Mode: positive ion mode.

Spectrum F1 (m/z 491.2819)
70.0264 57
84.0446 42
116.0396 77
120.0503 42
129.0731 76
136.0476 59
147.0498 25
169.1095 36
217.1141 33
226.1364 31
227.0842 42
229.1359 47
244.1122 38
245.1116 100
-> Small ions: 84.0446 C4H6NO+. Often a marker: 84.0446 (glutamate or glutamine fragment); isomers are possible. Formula: undetermined. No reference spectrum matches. tR 174 s.

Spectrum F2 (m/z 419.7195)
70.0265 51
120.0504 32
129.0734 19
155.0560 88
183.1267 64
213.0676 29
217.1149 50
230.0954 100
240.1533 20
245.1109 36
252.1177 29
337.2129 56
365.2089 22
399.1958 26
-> Formula: undetermined. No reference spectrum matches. tR 182 s.

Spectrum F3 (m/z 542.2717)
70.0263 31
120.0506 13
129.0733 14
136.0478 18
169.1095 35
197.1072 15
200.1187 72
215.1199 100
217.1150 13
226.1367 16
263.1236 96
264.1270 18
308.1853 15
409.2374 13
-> Formula: undetermined. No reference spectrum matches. tR 182 s.

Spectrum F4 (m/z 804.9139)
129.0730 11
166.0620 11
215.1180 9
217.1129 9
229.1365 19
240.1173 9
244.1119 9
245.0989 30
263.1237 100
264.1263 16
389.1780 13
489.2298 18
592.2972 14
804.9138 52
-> Formula: undetermined. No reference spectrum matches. tR 191 s.

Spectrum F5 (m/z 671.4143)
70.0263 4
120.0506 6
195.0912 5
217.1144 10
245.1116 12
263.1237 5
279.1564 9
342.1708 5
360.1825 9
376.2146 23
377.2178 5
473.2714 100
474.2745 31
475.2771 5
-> Tentative composition C35H55N6O7+. This spectrum alone may not be enough to confirm it. Confidence 0.54. tR 205 s.
Peaks: 195.0912 C13H11N2+; 245.1116 C8H15N5O4+•; 263.1237 C10H19N2O6+; 279.1564 C12H19N6O2+; 360.1825 C21H22N5O+; 376.2146 C24H28N2O2+•; 473.2714 C20H37N6O7+

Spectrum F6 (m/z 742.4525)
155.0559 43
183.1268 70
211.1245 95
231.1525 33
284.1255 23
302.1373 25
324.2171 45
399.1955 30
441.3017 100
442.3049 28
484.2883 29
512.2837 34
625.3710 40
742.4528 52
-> Tentative composition C38H60N7O8+. This spectrum alone may not be enough to confirm it. Confidence 0.58. tR 210 s.
Possible structures for C38H59N7O8 [M+H]+ (probability): CCC(C)C(NC(=O)C(NC(=O)C1CCCN1C(=O)C(Cc1ccccc1)NC(=O)C1CCCN1C(=O)CN)C(C)CC)C(=O)NC(C(=O)O)C(C)C: 0.13; CCC(C)C(NC(=O)C1CCCN1C(=O)C(Cc1ccccc1)NC(=O)C1CCCN1C(=O)CN)C(=O)NC(CC(C)C)C(=O)NC(C(=O)O)C(C)C: 0.07; none of these: 0.80
Peaks: 284.1255 C13H14N7O+; 302.1373 C15H18N4O3+•; 399.1955 C27H27O3+; 484.2883 C21H38N7O6+; 512.2837 C22H38N7O7+; 625.3710 C33H49N6O6+; 742.4528 precursor

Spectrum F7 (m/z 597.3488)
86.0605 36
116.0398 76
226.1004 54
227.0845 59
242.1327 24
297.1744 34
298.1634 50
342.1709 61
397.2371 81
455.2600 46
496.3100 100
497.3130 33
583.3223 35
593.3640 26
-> Small ions: 86.0605 C4H8NO+. Formula: undetermined. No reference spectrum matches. tR 211 s.

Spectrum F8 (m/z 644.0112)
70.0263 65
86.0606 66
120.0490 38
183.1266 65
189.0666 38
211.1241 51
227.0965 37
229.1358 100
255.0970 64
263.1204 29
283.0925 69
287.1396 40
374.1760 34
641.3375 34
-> Formula: undetermined. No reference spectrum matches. tR 238 s.

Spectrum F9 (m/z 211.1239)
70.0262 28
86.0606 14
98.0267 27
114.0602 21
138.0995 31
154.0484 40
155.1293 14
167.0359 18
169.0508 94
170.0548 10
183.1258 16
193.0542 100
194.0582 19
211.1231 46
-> Formula: undetermined. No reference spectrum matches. tR 241 s.

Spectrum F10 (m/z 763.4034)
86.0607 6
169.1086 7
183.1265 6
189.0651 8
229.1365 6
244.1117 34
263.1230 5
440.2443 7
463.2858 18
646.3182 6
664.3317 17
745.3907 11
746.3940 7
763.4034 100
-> Precursor loses H2O to 745.3907. Small ions: 169.1086 C7H13N4O+. Formula: undetermined. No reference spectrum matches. tR 242 s.

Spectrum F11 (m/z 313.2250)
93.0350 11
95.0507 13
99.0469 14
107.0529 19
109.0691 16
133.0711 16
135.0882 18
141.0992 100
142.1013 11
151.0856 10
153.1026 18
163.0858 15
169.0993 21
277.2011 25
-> Small ions: 153.1026 C8H13N2O+. Formula: undetermined. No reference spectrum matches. tR 248 s.

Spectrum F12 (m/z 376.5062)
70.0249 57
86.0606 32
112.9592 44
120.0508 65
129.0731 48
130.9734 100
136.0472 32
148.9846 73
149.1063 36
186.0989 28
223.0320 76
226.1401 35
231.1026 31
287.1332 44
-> Likely inorganic or metal-containing ion. This scan alone may not settle the call. Confidence 0.75. tR 254 s.

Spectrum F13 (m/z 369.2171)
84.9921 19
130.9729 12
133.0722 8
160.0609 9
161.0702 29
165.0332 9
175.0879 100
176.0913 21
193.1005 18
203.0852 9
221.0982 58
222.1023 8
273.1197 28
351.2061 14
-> Precursor loses H2O to 351.2061. Small ions: 160.0609 C6H10NO4+. Formula: undetermined. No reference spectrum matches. tR 257 s.

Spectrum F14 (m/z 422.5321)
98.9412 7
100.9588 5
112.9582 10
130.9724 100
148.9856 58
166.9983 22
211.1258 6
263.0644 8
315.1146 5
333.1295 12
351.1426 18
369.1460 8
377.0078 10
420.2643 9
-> Likely inorganic or metal-containing ion. Confidence 0.80. tR 258 s.

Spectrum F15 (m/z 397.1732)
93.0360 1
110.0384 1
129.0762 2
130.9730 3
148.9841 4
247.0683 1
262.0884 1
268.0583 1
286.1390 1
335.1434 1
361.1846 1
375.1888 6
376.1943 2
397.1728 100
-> Tentative composition C20H26N2NaO5+. This scan alone may not settle the call. tR 276 s.

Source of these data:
Organism or sample type: Staphylococcus sp.
Mass spectrometer: impact HD
Preparation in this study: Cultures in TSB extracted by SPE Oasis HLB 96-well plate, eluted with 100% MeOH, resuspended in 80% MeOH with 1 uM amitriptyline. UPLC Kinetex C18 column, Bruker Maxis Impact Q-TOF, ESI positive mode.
Setting: human skin isolate
Material: culture extract of skin isolate
Medium: TSB
Extract: SPE HLB, 100% MeOH elution
Title: Human Skin Microbiome Isolates
Tags: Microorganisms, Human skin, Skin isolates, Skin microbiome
